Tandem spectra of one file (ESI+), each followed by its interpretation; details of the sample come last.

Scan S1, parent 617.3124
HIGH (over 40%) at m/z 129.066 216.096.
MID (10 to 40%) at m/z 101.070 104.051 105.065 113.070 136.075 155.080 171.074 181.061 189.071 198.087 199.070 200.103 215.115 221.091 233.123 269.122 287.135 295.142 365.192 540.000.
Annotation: By mass alone: 113.070 C5H9N2O+, 105.065 C3H9N2O2+, 101.070 C4H9N2O+. RT 3.4 min.

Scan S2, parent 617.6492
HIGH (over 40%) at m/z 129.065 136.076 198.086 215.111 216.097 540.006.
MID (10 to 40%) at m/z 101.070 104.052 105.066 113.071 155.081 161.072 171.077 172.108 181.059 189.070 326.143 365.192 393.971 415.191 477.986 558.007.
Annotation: By mass alone: 129.065 C5H9N2O2+, 113.071 C5H9N2O+, 101.070 C4H9N2O+. RT 3.4 min.

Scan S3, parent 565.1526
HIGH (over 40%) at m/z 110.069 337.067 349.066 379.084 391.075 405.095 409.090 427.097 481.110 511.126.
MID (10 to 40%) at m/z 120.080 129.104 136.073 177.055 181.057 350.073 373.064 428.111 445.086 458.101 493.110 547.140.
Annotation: Precursor loses H2O to 547.140. By mass alone: 120.080 C8H10N+. Often a marker: 120.080 (phenylalanine immonium); isomers are possible. RT 3.4 min.

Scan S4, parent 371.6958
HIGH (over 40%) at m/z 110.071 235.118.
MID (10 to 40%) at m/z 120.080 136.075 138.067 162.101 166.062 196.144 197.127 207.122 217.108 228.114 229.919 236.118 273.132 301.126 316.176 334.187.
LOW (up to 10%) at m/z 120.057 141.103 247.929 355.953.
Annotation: By mass alone: 120.080 C8H10N+. Often a marker: 120.080 (phenylalanine immonium); isomers are possible. RT 3.5 min.

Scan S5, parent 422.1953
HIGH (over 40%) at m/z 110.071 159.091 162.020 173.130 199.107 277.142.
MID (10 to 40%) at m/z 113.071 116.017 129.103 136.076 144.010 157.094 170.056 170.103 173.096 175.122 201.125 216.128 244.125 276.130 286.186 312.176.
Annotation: By mass alone: 159.091 C10H11N2+, 113.071 C5H9N2O+. Often a marker: 159.091 (tryptophan immonium); isomers are possible. RT 3.5 min.

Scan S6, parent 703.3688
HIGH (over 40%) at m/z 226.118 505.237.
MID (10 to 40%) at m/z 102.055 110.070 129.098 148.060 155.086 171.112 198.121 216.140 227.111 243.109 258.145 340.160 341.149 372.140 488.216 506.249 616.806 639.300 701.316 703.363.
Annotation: By mass alone: 155.086 C12H11+, 110.070 C5H8N3+, 102.055 C4H8NO2+. RT 3.5 min.

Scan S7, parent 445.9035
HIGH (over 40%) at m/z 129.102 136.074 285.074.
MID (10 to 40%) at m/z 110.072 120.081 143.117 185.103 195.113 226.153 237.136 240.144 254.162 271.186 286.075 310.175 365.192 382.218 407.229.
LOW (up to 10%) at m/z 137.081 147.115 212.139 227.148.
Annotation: By mass alone: 120.081 C8H10N+. RT 3.5 min.

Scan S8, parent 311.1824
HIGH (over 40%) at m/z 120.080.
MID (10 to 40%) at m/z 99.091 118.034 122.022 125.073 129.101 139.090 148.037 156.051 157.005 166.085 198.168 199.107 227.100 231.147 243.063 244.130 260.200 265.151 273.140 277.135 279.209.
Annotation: Candidate ion formulas, none certain: C13H23N6O3+ 0.08. By mass alone: 99.091 C5H11N2+. RT 3.5 min.

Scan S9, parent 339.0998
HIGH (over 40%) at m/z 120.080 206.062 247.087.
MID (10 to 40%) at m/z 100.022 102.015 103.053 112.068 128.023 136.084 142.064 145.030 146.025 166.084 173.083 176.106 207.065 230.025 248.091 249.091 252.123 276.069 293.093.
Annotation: Precursor loses CH2O2 to 293.093. By mass alone: 142.064 C10H8N+, 120.080 C8H10N+. Often a marker: 120.080 (phenylalanine immonium); isomers are possible. RT 3.6 min.

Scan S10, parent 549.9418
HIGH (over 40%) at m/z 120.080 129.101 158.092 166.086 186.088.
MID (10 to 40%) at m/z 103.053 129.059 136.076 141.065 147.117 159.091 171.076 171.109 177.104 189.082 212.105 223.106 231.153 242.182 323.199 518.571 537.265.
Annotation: By mass alone: 159.091 C10H11N2+, 147.117 C11H15+, 141.065 C6H9N2O2+, 120.080 C8H10N+. Often a marker: 159.091 (tryptophan immonium), 120.080 (phenylalanine immonium); isomers are possible. RT 3.6 min.

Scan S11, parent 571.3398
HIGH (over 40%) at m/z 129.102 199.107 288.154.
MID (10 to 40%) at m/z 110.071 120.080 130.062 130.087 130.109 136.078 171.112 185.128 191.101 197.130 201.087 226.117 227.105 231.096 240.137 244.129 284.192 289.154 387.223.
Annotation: By mass alone: 120.080 C8H10N+. RT 3.6 min.

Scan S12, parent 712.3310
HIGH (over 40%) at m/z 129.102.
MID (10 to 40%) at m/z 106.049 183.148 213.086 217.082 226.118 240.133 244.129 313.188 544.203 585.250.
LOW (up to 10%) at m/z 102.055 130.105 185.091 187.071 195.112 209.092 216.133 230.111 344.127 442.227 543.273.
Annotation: By mass alone: 106.049 C3H8NO3+, 102.055 C4H8NO2+. RT 3.6 min.

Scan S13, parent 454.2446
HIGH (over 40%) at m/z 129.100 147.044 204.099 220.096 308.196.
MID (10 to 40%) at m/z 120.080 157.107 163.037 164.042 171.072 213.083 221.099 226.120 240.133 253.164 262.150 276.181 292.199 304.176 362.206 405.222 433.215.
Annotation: By mass alone: 120.080 C8H10N+. Often a marker: 120.080 (phenylalanine immonium); isomers are possible. RT 3.6 min.

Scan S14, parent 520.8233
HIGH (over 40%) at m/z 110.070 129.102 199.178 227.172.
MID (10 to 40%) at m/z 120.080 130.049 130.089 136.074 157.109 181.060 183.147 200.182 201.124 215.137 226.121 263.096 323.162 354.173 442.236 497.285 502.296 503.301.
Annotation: By mass alone: 130.049 C5H8NO3+, 120.080 C8H10N+, 110.070 C5H8N3+. Often a marker: 120.080 (phenylalanine immonium), 110.070 (histidine immonium); isomers are possible. RT 3.7 min.

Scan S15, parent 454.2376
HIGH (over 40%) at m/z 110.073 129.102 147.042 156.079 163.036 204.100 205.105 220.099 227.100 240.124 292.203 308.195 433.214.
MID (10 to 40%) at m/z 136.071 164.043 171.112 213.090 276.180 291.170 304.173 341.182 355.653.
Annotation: By mass alone: 129.102 C6H13N2O+. RT 3.7 min.

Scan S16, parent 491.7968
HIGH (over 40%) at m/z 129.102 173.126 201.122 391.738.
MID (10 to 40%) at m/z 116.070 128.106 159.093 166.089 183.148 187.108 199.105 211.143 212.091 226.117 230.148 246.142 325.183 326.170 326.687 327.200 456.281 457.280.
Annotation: By mass alone: 129.102 C6H13N2O+, 116.070 C5H10NO2+. RT 3.7 min.

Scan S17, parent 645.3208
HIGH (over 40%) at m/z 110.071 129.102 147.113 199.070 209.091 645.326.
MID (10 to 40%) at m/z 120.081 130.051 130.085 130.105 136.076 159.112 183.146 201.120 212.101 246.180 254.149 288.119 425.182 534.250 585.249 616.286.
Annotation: By mass alone: 136.076 C8H10NO+, 120.081 C8H10N+. Often a marker: 136.076 (tyrosine immonium), 120.081 (phenylalanine immonium); isomers are possible. RT 3.7 min.

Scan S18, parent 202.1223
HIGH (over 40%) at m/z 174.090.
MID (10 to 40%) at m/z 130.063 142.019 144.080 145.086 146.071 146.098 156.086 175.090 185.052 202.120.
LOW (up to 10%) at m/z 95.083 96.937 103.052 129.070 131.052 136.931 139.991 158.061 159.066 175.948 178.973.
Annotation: C13H16NO+; most likely C13H15NO as [M+H]+. No structure assigned. RT 3.7 min.

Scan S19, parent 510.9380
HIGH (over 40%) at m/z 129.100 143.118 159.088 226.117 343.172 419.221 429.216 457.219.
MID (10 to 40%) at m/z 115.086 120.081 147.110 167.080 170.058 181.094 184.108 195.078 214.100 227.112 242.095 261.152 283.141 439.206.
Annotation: By mass alone: 143.118 C7H15N2O+, 120.081 C8H10N+, 115.086 C5H11N2O+. Often a marker: 120.081 (phenylalanine immonium); isomers are possible. RT 3.8 min.

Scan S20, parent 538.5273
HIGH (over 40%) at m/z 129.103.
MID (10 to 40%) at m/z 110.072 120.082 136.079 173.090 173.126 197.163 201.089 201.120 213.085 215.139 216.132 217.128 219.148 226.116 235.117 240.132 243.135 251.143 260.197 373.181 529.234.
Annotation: By mass alone: 129.103 C6H13N2O+. RT 3.8 min.

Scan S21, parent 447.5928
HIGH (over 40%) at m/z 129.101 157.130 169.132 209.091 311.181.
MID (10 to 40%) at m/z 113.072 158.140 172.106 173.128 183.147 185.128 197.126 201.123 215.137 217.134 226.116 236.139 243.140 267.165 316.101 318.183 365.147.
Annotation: Unknown. RT 3.8 min.

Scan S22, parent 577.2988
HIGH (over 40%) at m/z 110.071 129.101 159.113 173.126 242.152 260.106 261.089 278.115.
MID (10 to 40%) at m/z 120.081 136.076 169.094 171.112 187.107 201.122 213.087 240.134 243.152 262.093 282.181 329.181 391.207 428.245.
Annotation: By mass alone: 120.081 C8H10N+. Often a marker: 120.081 (phenylalanine immonium); isomers are possible. RT 3.8 min.

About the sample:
Sample origin: Mus musculus
Mass spectrometer: maXis
Preparation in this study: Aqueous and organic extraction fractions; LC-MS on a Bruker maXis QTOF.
Extract: aqueous
Study: Mouse dataset
